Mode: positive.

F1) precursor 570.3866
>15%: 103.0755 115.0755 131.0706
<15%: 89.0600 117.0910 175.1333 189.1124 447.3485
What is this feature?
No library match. Formula candidates: C27H56NO11+ (score 0.20, explains 88%). Fragments with one fitting formula: 131.0706 C6H11O3+. Eluted at 4.4 min.

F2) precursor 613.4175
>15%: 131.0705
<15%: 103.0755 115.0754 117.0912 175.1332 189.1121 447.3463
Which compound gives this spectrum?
C30H61O12+; most likely C30H60O12 as [M+H]+. No structure assigned. (p = 0.84). Eluted at 4.5 min.
Peak formulas, by exact mass: m/z 175.1332 C9H19O3+ | m/z 131.0705 C6H11O3+ | m/z 117.0912 C6H13O2+ | m/z 103.0755 C5H11O2+
Ranked candidates for C30H60O12 [M+H]+: CC(O)COC(C)COC(C)COC(C)COC(C)COC(C)COC(C)COC(C)COC(C)COC(C)C(=O)O (in silico) 14% | CC(O)COC(C)COC(C)COC(C)COC(C)COC(C)COC(C)COC(C)COC(C)COCCC(=O)O 12% | none of these 74%

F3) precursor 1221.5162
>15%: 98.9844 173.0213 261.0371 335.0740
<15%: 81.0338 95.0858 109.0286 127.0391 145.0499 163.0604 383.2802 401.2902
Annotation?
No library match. No confident formula. Fragments with one fitting formula: 109.0286 C6H5O2+, 81.0338 C5H5O+. Eluted at 4.6 min.

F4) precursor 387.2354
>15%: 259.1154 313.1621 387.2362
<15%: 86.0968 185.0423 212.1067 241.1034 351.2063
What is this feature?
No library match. Formula candidates: C18H36NaO7+ (score 0.30, explains 80%). Eluted at 4.3 min.

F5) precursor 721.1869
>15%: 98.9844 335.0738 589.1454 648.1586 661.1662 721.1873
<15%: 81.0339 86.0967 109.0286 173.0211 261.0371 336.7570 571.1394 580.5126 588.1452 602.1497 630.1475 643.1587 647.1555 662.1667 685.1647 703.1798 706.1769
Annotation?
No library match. No confident formula. Losses from the precursor: 2 H2O to 685.1647, C2H4O2 to 661.1662, C5H8O4 to 589.1454. Eluted at 4.5 min.

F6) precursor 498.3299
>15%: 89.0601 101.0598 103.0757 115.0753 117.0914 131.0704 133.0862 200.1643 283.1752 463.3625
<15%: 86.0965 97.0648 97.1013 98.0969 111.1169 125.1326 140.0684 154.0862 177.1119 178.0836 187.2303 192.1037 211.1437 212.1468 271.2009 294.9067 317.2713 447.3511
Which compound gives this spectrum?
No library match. No confident formula. Fragments with one fitting formula: 133.0862 C6H13O3+, 125.1326 C9H17+, 117.0914 C6H13O2+, 111.1169 C8H15+, 103.0757 C5H11O2+, 97.1013 C7H13+, 89.0601 C4H9O2+, 86.0965 C5H12N+. Eluted at 4.5 min.

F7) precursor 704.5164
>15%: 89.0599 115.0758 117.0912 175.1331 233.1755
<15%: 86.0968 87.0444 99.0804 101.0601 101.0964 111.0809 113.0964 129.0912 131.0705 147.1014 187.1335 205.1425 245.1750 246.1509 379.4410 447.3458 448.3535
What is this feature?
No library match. No confident formula. Fragments with one fitting formula: 115.0758 C6H11O2+, 113.0964 C7H13O+, 101.0964 C6H13O+, 89.0599 C4H9O2+, 87.0444 C4H7O2+, 86.0968 C5H12N+. Eluted at 4.4 min.

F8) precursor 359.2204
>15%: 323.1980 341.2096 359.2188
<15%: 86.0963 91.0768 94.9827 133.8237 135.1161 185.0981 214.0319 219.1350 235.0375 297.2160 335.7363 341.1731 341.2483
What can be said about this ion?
[M+Na]+ of C20H32O4, probably CC(C)=CCCC(=CCCC(C)=CCCC(=CCO)CO)C(=O)O. (p = 0.81). Eluted at 4.4 min.
Peak formulas, by exact mass: m/z 359.2188 C20H32NaO4+ (precursor) | m/z 341.2096 C20H30NaO3+
Ranked candidates for C20H32O4 [M+Na]+: CC(C)=CCCC(=CCCC(C)=CCCC(=CCO)CO)C(=O)O 81% | none of these 19%

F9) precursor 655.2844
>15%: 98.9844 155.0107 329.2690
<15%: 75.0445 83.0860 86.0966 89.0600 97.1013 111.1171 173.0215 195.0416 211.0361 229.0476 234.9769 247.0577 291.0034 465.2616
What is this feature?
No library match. Formula candidates: C32H44N2NaO11+ (score 0.12, explains 93%). Fragments with one fitting formula: 97.1013 C7H13+, 86.0966 C5H12N+, 83.0860 C6H11+, 75.0445 C3H7O2+. Eluted at 4.6 min.

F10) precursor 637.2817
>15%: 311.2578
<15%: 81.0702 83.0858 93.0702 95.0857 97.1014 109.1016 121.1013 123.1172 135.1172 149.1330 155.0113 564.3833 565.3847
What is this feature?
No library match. Formula candidates: C39H41O8+ (score 0.15, explains 85%); C30H46NaO13+ (score 0.11, explains 89%). Fragments with one fitting formula: 97.1014 C7H13+, 95.0857 C7H11+, 83.0858 C6H11+, 81.0702 C6H9+. Eluted at 4.5 min.

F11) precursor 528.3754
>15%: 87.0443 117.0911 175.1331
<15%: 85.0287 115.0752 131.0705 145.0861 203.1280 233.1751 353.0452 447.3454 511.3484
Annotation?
C25H54NO10+; most likely C25H50O10 as [M+NH4]+. No structure assigned. (p = 0.86). Eluted at 4.5 min.
Peak formulas, by exact mass: m/z 233.1751 C12H25O4+ | m/z 203.1280 C10H19O4+ | m/z 175.1331 C9H19O3+ | m/z 131.0705 C6H11O3+ | m/z 117.0911 C6H13O2+ | m/z 115.0752 C6H11O2+ | m/z 87.0443 C4H7O2+

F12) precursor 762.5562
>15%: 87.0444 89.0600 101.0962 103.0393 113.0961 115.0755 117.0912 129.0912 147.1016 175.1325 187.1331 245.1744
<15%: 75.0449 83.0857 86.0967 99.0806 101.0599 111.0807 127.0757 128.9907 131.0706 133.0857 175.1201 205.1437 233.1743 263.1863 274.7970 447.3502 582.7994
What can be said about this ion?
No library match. No confident formula. Fragments with one fitting formula: 127.0757 C7H11O2+, 111.0807 C7H11O+, 103.0393 C4H7O3+, 89.0600 C4H9O2+, 87.0444 C4H7O2+, 86.0967 C5H12N+, 83.0857 C6H11+. Eluted at 4.6 min.

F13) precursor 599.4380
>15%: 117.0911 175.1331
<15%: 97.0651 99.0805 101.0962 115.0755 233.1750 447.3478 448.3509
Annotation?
[M+H]+ of C30H62O11; best candidate, uncertain: PPG (10), CC(O)COC(C)COC(C)COC(C)COC(C)COC(C)COC(C)COC(C)COC(C)COC(C)CO. (p = 0.51). Eluted at 4.5 min.
Peak formulas, by exact mass: m/z 233.1750 C12H25O4+ | m/z 175.1331 C9H19O3+ | m/z 117.0911 C6H13O2+ | m/z 115.0755 C6H11O2+ | m/z 99.0805 C6H11O+
Ranked candidates for C30H62O11 [M+H]+: PPG (10), CC(O)COC(C)COC(C)COC(C)COC(C)COC(C)COC(C)COC(C)COC(C)COC(C)CO 51% | CC(O)COC(C)COC(C)COC(C)COC(C)COCC(C)OCC(C)OCC(C)OCC(C)OCC(C)O 9% | none of these 40%

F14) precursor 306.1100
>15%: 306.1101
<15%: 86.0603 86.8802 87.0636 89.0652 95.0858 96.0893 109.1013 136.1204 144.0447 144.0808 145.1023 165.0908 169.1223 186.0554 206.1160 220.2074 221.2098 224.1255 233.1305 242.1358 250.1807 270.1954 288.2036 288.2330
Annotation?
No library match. No confident formula. Losses from the precursor: C2H8NO4P to 165.0908. Fragments with one fitting formula: 144.0808 C10H10N+, 109.1013 C8H13+, 95.0858 C7H11+, 86.0603 C4H8NO+. Eluted at 4.3 min.

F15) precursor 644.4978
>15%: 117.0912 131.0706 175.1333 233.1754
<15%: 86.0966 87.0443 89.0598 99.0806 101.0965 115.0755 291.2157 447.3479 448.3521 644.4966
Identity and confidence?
C32H70NO11+; most likely C32H66O11 as [M+NH4]+. No structure assigned. (p = 0.75). Eluted at 4.5 min.
Peak formulas, by exact mass: m/z 644.4966 C32H70NO11+ (precursor) | m/z 291.2157 C15H31O5+ | m/z 233.1754 C12H25O4+ | m/z 175.1333 C9H19O3+ | m/z 131.0706 C6H11O3+ | m/z 117.0912 C6H13O2+ | m/z 115.0755 C6H11O2+ | m/z 99.0806 C6H11O+
Ranked candidates for C32H66O11 [M+NH4]+: CCOC(C)COC(C)COC(C)COC(C)COC(C)COC(C)COC(C)COC(C)COC(C)COC(C)CO 23% | CCOCC(C)OCC(C)OCC(C)OCC(C)OCC(C)OCC(C)OCC(C)OCC(C)OCC(C)OCC(C)O (in silico) 5% | none of these 72%

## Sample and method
Species: Amycolatopsis
MS platform: Q-Exactive
Preparation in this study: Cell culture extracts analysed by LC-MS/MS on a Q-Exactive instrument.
Study design: Non-targeted MS/MS profiling of extracts from Amycolatopsis cell cultures, with blank runs included.
Material: cell culture extract
Method: Q-Exactive LC-MS/MS
Data set: Amycolatopsis Extracts
